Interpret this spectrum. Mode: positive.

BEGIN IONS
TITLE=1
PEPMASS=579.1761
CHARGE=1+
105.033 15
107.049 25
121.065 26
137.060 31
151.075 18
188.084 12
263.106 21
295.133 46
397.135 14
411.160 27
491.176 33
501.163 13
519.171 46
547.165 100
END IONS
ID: By mass alone: 121.065 C8H9O+, 107.049 C7H7O+. No confident formula. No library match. It comes off at 280 s.

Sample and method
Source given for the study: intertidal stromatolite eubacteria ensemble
Instrument: Q Exactive
Preparation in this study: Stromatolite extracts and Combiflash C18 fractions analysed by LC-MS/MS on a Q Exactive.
Setting: intertidal pool
Project: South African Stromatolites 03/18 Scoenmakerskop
